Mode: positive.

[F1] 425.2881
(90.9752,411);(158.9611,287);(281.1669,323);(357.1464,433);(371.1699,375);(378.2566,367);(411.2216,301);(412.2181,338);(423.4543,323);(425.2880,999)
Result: Tentative composition C22H42NaO6+. A better scan would help confirm this. Much of the strong signal is not assigned to this ion. RT 7.0 min.

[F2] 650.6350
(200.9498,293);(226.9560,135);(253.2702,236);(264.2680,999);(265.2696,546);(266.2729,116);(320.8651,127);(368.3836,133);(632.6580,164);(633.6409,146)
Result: Tentative composition C42H82NO3+. The selected precursor is its M+2 isotope peak. RT 6.5 min.

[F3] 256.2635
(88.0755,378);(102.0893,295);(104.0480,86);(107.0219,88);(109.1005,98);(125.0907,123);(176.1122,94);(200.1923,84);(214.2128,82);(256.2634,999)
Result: Likely formula C16H33NO ([M+H]+, ion C16H34NO+). RT 6.9 min.

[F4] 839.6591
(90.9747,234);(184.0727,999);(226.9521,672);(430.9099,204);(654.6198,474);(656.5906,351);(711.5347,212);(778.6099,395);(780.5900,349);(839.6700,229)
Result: Tentative composition C46H93N2NaO7P+. A better scan would help confirm this. RT 6.4 min.

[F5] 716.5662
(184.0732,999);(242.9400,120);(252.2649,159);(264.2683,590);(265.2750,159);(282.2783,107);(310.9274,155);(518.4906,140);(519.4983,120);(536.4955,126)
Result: Ranked ion formulas (unconfirmed): C40H78NO9+ 0.88. If right, neutral C40H77NO9, [M+H]+. Assuming C40H78NO9+: main product ions: 518.4906 C34H64NO2+, 282.2783 C18H36NO+, 264.2683 C18H34N+. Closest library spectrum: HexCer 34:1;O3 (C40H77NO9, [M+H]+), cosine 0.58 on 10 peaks; too weak to name it. RT 7.0 min.

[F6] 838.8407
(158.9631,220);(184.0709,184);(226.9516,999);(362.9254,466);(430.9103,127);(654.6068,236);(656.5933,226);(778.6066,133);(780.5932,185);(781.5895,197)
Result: Likely salt cluster ion: C12H12O24Na13+. RT 7.0 min.

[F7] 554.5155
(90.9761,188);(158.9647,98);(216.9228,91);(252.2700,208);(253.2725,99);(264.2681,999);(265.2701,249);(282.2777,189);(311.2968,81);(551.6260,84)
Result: Probably Cer 34:1;O3, C34H67NO4, as [M+H]+. RT 7.0 min.
Peak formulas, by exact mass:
264.2681 = C18H34N+
282.2777 = C18H36NO+

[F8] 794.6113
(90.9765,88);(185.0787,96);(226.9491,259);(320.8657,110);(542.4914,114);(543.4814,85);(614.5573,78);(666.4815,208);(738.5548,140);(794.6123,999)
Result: The ion is C44H85NNaO9+. Another ion of the same compound would help confirm this. RT 7.0 min.

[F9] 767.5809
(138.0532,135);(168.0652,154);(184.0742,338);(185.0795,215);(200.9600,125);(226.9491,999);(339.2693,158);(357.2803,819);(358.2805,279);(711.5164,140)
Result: Losses from the precursor: C4H8 to 711.5164. Fragments with one fitting formula: 168.0652 C8H10NO3+. RT 6.6 min.

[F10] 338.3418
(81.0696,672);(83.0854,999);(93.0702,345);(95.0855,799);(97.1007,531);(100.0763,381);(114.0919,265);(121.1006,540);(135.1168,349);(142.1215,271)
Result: Likely formula C22H43NO ([M+H]+, ion C22H44NO+). RT 6.4 min.
Peak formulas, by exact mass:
81.0696 = C6H9+
83.0854 = C6H11+
93.0702 = C7H9+
95.0855 = C7H11+
97.1007 = C7H13+
100.0763 = C5H10NO+
114.0919 = C6H12NO+
121.1006 = C9H13+
135.1168 = C10H15+
142.1215 = C8H16NO+

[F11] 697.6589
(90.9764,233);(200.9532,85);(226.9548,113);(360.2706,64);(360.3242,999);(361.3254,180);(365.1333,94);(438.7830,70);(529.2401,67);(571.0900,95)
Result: The ion is C44H86N2NaO2+. A better scan would help confirm this. RT 6.4 min.

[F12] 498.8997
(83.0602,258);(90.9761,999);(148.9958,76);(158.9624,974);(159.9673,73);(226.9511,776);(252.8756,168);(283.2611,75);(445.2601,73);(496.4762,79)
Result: Likely inorganic or metal-containing ion. RT 7.0 min.

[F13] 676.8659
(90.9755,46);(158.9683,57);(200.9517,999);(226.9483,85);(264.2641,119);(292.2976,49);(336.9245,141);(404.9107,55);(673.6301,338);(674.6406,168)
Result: Likely inorganic or metal-containing ion. A better scan would help confirm this. RT 7.0 min.

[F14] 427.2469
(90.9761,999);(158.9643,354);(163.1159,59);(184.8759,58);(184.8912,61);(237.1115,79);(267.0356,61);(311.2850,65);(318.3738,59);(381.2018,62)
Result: Tentative composition C24H36NaO5+. A better scan would help confirm this. Much of the strong signal is not assigned to this ion. RT 6.9 min.

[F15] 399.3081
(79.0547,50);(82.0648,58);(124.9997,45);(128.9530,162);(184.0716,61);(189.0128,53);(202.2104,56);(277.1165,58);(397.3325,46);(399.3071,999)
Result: Fragments with one fitting formula: 82.0648 C5H8N+, 79.0547 C6H7+. RT 6.7 min.

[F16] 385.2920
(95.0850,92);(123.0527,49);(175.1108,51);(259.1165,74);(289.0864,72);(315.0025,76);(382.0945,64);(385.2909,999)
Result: Likely siloxane background ion. A better scan would help confirm this. RT 6.7 min.

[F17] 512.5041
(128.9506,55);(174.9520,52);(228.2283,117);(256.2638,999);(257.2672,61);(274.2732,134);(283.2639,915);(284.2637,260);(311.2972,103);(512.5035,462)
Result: The ion is C32H66NO3+. A better scan would help confirm this. RT 6.7 min.

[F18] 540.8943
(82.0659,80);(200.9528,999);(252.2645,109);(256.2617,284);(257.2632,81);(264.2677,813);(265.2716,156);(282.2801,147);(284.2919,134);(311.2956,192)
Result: Likely inorganic or metal-containing ion. A better scan would help confirm this. RT 7.0 min.

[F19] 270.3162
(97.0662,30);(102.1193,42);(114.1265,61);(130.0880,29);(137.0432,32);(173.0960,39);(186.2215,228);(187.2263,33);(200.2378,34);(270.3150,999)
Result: Tentative composition C18H40N+. RT 6.9 min.

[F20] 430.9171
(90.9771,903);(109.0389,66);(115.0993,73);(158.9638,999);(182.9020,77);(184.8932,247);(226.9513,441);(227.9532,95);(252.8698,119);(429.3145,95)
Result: Likely inorganic or metal-containing ion. RT 6.8 min.

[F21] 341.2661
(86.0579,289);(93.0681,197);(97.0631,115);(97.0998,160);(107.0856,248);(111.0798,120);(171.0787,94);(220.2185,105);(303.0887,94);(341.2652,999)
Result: Fragments with one fitting formula: 107.0856 C8H11+. RT 6.7 min.

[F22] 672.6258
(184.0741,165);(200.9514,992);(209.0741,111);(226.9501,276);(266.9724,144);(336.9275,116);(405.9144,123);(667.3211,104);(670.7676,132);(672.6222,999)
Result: The ion is C42H83NNaO3+. Another ion of the same compound would help confirm this. Much of the strong signal is not assigned to this ion. RT 6.8 min.

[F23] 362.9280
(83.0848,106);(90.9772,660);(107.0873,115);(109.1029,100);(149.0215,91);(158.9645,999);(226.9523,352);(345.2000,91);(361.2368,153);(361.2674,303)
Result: Likely salt cluster ion: C5H5O10Na6+. RT 6.7 min.

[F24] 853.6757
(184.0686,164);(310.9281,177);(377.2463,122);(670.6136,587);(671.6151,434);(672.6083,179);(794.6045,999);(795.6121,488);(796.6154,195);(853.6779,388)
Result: Probably SM 42:1;O3, C47H95N2O7P, as [M+Na]+. RT 6.5 min.
Peak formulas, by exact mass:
377.2463 = C26H33O2+
794.6045 = C44H86NNaO7P+ loss of C3H9N
853.6779 = C47H95N2NaO7P+ precursor

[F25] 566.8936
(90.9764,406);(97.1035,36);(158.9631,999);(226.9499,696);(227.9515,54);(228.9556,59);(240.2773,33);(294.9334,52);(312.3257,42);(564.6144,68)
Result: Likely inorganic or metal-containing ion. RT 7.0 min.

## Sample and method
Species: Cutibacterium acnes
Mass spectrometer: maXis
Sample metadata: time: 72 h anaerobic incubation; strain: Propionibacterium acnes HL020PA1; extract: methanol; material: bacterial culture; medium: fecal culture medium with bile salts; method: polar C18 reverse phase, positive ESI, maXis Q-ToF
Data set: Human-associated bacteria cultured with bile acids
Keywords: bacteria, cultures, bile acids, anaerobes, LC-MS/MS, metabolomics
